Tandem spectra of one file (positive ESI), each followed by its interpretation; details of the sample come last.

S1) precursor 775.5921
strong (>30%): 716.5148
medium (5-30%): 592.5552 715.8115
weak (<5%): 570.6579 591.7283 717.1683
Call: Best ion formula, uncertain: C42H84N2O8P+. This scan alone may not settle the call. Retention time: 1163 s.

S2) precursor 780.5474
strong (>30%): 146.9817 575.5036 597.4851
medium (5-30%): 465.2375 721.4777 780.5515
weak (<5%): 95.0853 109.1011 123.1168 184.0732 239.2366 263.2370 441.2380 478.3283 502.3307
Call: C42H80NNaO8P+; most likely C42H80NO8P as [M+Na]+. No structure assigned. Class: Glycerophospholipids. Retention time: 1142 s.
Peak formulas, by exact mass: 780.5515: precursor; 721.4777: C39H71NaO8P+ (C3H9N lost); 575.5036: C37H67O4+; 465.2375: C23H39NaO6P+; 146.9817: C2H5NaO4P+

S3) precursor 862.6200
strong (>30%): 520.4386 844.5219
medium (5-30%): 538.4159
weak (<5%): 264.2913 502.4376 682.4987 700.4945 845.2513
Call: Best ion formula, uncertain: C46H88NO13+. This scan alone may not settle the call. Some main peaks are unassigned, so the spectrum may be mixed. Retention time: 1093 s.

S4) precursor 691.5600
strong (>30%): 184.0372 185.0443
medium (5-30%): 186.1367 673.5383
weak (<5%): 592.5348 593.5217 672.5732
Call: Likely inorganic or metal-containing ion. This scan alone may not settle the call. Retention time: 1027 s.

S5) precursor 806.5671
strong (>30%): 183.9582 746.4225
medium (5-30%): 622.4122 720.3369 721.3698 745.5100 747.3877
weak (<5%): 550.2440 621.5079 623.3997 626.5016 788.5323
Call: Best ion formula, uncertain: C46H81NO8P+. Some main peaks are unassigned, so the spectrum may be mixed. Retention time: 1083 s.

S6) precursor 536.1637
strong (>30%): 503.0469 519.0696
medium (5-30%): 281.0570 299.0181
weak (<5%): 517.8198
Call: Likely siloxane background ion. This scan alone may not settle the call. Retention time: 1108 s.

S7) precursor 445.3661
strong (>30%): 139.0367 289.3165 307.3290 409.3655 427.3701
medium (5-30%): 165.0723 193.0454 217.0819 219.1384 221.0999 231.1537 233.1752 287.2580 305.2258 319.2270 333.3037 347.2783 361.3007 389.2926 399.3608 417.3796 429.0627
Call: Best ion formula, uncertain: C29H49O3+. This scan alone may not settle the call. Some main peaks are unassigned, so the spectrum may be mixed. Retention time: 1043 s.

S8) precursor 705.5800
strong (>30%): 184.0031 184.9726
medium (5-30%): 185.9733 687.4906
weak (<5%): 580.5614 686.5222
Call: Best ion formula, uncertain: C40H82O7P+. This scan alone may not settle the call. Some main peaks are unassigned, so the spectrum may be mixed. Retention time: 1108 s.

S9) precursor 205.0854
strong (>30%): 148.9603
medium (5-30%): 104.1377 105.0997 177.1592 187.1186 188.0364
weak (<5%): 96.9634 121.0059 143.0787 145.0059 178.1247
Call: Best ion formula, uncertain: C12H13O3+. This scan alone may not settle the call. Some main peaks are unassigned, so the spectrum may be mixed. Retention time: 1085 s.

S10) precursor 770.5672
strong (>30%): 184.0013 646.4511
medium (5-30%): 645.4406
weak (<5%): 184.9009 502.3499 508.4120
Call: Best ion formula, uncertain: C43H81NO8P+. Retention time: 1095 s.
Peak formulas, by exact mass: 184.0013: C3H7NO6P+

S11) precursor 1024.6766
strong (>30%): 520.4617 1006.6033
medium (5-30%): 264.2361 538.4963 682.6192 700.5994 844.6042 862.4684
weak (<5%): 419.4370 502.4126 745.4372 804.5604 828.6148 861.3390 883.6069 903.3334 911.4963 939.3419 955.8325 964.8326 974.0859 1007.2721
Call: Best ion formula, uncertain: C52H98NO18+. This scan alone may not settle the call. Some main peaks are unassigned, so the spectrum may be mixed. Retention time: 1063 s.

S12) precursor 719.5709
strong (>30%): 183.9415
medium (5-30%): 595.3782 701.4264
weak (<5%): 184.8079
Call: Best ion formula, uncertain: C39H80N2O7P+. This scan alone may not settle the call. Some main peaks are unassigned, so the spectrum may be mixed. Retention time: 1048 s.

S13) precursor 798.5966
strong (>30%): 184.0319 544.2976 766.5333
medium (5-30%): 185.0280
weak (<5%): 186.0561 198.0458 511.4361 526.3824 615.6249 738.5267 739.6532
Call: Best ion formula, uncertain: C45H85NO8P+. Some main peaks are unassigned, so the spectrum may be mixed. Retention time: 1159 s.

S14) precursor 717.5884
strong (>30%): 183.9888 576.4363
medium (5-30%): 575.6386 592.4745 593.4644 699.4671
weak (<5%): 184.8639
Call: Best ion formula, uncertain: C40H82N2O6P+. This scan alone may not settle the call. Retention time: 1165 s.

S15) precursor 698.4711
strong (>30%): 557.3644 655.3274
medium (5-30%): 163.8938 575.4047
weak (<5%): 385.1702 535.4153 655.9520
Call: Composition C36H70NNaO8P+; not identified further. This scan alone may not settle the call. Some main peaks are unassigned, so the spectrum may be mixed. Retention time: 1082 s.

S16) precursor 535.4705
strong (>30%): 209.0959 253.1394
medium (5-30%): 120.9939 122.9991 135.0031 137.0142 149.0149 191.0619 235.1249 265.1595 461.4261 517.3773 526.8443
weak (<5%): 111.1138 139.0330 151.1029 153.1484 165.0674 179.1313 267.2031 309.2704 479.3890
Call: Composition C34H63O4+; not identified further. This scan alone may not settle the call. Retention time: 1077 s.

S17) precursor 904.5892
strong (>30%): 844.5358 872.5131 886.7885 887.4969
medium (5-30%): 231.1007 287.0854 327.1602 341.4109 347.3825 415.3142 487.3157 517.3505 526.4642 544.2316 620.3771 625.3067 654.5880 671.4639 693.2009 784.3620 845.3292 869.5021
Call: Best ion formula, uncertain: C47H87NO13P+. Retention time: 1025 s.

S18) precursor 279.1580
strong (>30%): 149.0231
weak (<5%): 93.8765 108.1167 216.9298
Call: C16H23O4+; most likely C16H22O4 as [M+H]+. No structure assigned. Class: Benzene and substituted derivatives. Retention time: 1112 s.
Peak formulas, by exact mass: 149.0231: C8H5O3+ (C8H18O lost)
Chance of each structure for C16H22O4 [M+H]+: Dibutyl phthalate, CCCCOC(=O)c1ccccc1C(=O)OCCCC, p=0.27; Octyl hydrogen phthalate, CCCCCCCCOC(=O)c1ccccc1C(=O)O, p=0.07; Diisobutyl phthalate, CC(C)COC(=O)c1ccccc1C(=O)OCC(C)C, p=0.07; other, p=0.59

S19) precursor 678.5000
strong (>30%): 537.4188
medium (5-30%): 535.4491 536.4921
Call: Likely inorganic or metal-containing ion. This scan alone may not settle the call. Retention time: 1082 s.

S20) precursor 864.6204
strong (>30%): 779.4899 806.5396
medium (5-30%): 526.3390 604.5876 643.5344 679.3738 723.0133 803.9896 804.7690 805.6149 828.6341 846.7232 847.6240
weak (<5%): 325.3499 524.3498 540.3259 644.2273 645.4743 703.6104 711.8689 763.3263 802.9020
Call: Best ion formula, uncertain: C46H90NO11S+. This scan alone may not settle the call. Some main peaks are unassigned, so the spectrum may be mixed. Retention time: 1038 s.

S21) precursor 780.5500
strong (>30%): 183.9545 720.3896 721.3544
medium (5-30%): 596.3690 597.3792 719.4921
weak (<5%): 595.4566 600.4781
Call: Best ion formula, uncertain: C44H79NO8P+. This scan alone may not settle the call. Some main peaks are unassigned, so the spectrum may be mixed. Retention time: 1060 s.

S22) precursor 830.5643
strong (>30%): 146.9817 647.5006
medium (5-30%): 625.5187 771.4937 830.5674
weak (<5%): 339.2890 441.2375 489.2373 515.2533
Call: C46H82NNaO8P+; most likely C46H82NO8P as [M+Na]+. No structure assigned. Class: Glycerophospholipids. Retention time: 1128 s.
Peak formulas, by exact mass: 830.5674: precursor; 771.4937: C43H73NaO8P+ (C3H9N lost); 625.5187: C41H69O4+; 146.9817: C2H5NaO4P+

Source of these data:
Organism: Homo sapiens
Acquired on: LTQ Velos ETD
Study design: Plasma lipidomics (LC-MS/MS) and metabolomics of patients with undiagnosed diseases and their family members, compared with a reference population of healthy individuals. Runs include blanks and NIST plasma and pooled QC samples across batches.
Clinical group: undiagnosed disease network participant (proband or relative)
Method: LC-MS/MS lipidomics, positive mode
Material: blood plasma
Dataset: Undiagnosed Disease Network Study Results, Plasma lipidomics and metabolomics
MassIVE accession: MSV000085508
